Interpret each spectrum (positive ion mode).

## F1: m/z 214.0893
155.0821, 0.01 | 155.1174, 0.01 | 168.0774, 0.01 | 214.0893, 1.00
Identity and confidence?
Best ion formula, uncertain: C10H16NO2S+. Retention time: 2.4 min.

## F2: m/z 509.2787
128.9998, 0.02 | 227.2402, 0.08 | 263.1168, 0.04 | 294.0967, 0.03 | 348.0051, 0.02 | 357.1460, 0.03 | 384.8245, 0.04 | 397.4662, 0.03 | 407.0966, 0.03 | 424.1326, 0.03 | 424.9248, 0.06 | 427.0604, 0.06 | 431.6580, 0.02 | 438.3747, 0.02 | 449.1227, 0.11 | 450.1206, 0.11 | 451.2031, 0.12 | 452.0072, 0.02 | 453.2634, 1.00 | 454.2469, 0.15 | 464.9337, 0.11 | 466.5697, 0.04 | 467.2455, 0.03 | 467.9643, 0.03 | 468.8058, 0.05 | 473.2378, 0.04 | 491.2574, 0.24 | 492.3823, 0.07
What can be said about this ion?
The ion is C29H43NaO4P+. Another ion of the same compound would help confirm this. Retention time: 6.5 min.

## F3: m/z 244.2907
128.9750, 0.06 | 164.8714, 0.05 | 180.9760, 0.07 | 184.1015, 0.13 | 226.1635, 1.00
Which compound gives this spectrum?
Best ion formula, uncertain: C16H36N+. What was isolated is the M+2 isotope of that ion. Retention time: 6.9 min.

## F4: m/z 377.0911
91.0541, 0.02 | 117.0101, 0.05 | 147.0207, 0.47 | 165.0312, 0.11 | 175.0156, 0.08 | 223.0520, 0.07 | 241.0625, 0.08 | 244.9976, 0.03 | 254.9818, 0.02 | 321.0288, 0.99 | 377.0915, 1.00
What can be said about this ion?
Reads as metal adduct ion. Estimated probability 0.66. Retention time: 7.6 min.

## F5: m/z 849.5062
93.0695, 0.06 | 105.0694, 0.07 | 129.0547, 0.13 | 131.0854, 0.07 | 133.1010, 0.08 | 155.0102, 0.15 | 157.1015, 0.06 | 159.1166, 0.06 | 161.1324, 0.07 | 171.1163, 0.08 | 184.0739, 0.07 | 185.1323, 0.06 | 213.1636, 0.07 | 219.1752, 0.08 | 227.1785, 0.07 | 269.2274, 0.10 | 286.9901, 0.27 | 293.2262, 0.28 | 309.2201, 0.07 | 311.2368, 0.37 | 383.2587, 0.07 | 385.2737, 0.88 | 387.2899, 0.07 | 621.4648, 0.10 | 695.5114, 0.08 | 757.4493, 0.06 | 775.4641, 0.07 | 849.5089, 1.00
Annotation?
Fragments with one fitting formula: 171.1163 C13H15+, 161.1324 C12H17+, 159.1166 C12H15+, 157.1015 C12H13+, 133.1010 C10H13+, 131.0854 C10H11+, 129.0547 C6H9O3+, 105.0694 C8H9+, 93.0695 C7H9+. Retention time: 11.9 min.

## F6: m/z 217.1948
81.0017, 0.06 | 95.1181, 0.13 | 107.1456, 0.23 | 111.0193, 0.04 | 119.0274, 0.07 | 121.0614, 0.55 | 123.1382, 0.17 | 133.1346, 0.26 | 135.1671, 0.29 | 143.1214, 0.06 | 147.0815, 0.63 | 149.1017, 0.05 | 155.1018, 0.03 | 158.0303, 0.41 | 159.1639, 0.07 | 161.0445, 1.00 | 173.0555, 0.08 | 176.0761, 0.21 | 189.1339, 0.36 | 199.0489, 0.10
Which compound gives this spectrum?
Unknown. Retention time: 12.8 min.

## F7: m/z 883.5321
95.0854, 0.06 C7H11+ | 107.0858, 0.03 | 171.1163, 0.03 | 185.1324, 0.03 | 197.1324, 0.03 | 199.1481, 0.05 C15H19+ | 211.1494, 0.04 | 213.1635, 0.06 C16H21+ | 227.1798, 0.04 C17H23+ | 239.1804, 0.03 | 267.2096, 0.03 | 269.2263, 0.12 C20H29+ | 283.0188, 1.00 | 283.2419, 0.06 C21H31+ | 284.0225, 0.29 | 285.0238, 0.20 | 293.2263, 0.18 C22H29+ | 311.2370, 0.43 C22H31O+ | 313.2737, 0.60 C19H37O3+ | 327.2311, 0.03 | 329.2471, 0.03 | 367.2614, 0.52 C18H40O5P+ | 385.2731, 0.08 C25H37O3+ | 600.5063, 0.03 | 601.5098, 0.12 | 623.5016, 0.43 | 641.5111, 0.08 | 883.5259, 0.07 C47H80O13P+ (precursor)
Which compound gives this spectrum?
The ion is C47H80O13P+. Estimated probability 0.91. Retention time: 14.6 min.

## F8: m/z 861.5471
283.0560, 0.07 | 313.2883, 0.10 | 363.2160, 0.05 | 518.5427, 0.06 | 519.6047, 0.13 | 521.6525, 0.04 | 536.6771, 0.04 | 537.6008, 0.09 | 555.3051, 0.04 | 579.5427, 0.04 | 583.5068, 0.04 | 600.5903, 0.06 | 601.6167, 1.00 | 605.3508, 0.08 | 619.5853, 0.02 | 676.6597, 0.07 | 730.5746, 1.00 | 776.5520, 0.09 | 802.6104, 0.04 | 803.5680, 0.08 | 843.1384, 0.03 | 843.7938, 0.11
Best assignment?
Best ion formula, uncertain: C45H82O13P+. Another ion of the same compound would help confirm this. Some main peaks are unassigned, so the spectrum may be mixed. Retention time: 16.5 min.

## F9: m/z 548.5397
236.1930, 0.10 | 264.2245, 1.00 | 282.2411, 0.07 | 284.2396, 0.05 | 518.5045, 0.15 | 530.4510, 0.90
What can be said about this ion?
The ion is C36H70NO2+. This scan alone may not settle the call. Some main peaks are unassigned, so the spectrum may be mixed. Retention time: 22.3 min.

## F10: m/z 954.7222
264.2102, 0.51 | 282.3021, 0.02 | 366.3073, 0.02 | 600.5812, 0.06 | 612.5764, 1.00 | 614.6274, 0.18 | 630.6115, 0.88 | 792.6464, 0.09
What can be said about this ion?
The ion is C54H100NO12+. This scan alone may not settle the call. Retention time: 23.0 min.

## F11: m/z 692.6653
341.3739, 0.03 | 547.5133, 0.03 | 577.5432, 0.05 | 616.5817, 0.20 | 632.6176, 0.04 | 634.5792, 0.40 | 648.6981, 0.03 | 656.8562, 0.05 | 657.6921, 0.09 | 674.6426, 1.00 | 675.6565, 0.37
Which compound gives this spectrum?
Reads as inorganic or metal-containing ion. Estimated probability 0.65. Retention time: 23.9 min.

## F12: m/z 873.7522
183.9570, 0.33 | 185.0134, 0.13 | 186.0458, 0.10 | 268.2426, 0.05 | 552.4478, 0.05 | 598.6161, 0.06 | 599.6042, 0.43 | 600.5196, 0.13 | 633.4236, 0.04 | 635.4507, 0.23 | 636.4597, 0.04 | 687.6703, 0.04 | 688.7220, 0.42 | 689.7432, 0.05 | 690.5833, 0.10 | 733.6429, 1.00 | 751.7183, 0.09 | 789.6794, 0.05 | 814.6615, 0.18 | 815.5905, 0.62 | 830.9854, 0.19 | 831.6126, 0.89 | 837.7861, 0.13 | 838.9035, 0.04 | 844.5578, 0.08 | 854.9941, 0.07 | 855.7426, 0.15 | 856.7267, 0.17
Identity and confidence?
Losses from the precursor: NH3 to 856.7267, H2O to 855.7426. Retention time: 24.3 min.

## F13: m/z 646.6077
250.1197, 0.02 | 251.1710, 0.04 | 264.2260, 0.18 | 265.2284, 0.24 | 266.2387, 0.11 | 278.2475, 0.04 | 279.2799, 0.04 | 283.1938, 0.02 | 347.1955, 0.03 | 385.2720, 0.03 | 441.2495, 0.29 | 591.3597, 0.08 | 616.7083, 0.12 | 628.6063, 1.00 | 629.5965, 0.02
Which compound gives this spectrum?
Best ion formula, uncertain: C40H81NNaO3+. Another ion of the same compound would help confirm this. Retention time: 24.8 min.

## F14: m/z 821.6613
515.4927, 0.04 | 519.4723, 0.07 | 539.4473, 0.10 C36H59O3+ | 541.4360, 0.71 | 542.3778, 0.02 | 543.4483, 0.02 | 545.4999, 0.09 | 547.4888, 0.04 | 567.4619, 1.00 | 568.4291, 0.05 | 569.4758, 0.38 | 573.4934, 0.06 | 593.5776, 0.06 | 595.4797, 0.57 | 597.5159, 0.03 | 621.5162, 0.06 | 623.5016, 0.03
What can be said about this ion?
Best ion formula, uncertain: C51H90NaO6+. Retention time: 26.1 min.

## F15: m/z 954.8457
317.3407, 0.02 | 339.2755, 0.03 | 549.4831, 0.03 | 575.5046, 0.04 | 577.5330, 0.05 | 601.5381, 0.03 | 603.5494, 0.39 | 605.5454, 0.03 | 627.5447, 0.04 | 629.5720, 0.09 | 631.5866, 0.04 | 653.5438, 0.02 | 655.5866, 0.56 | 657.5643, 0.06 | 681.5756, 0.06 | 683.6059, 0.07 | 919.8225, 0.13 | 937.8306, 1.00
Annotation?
Best ion formula, uncertain: C61H112NO6+. Retention time: 28.1 min.

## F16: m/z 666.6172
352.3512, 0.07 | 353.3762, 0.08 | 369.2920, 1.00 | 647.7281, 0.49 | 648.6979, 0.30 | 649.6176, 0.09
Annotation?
The ion is C45H80NO2+. Another ion of the same compound would help confirm this. Retention time: 28.3 min.

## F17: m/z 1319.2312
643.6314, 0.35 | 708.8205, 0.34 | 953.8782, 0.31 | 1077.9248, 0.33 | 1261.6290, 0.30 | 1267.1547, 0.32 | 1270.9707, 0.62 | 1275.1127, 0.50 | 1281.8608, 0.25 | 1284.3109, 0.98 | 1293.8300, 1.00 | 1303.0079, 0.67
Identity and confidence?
The ion is C90H160NO4+. Another ion of the same compound would help confirm this. Some main peaks are unassigned, so the spectrum may be mixed. Retention time: 28.8 min.

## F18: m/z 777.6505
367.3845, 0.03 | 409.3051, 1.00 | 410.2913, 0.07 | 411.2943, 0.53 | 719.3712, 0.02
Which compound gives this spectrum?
Best ion formula, uncertain: C53H86NaO2+. Another ion of the same compound would help confirm this. Retention time: 29.1 min.

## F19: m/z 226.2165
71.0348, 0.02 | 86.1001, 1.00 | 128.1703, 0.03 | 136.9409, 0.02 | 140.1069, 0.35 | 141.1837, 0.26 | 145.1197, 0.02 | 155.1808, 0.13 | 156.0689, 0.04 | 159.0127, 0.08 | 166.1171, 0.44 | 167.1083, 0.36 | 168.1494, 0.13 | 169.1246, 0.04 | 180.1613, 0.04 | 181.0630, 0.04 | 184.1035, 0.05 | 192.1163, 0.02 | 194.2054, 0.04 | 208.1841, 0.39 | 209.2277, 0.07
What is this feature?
Fragments with one fitting formula: 168.1494 C9H18N3+, 140.1069 C8H14NO+. Retention time: 33.9 min.

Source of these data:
Organism or sample type: Homo sapiens
MS platform: LTQ Orbitrap Velos
Material: cultured cells (lipid extract)
Strain: Huh7 cell line
Method: positive ion mode lipidomics, LC-MS/MS
Treatment: Zika virus infection
Time: 48 h post infection
Project: A global lipid map defines a network essential for Zika virus replication
MassIVE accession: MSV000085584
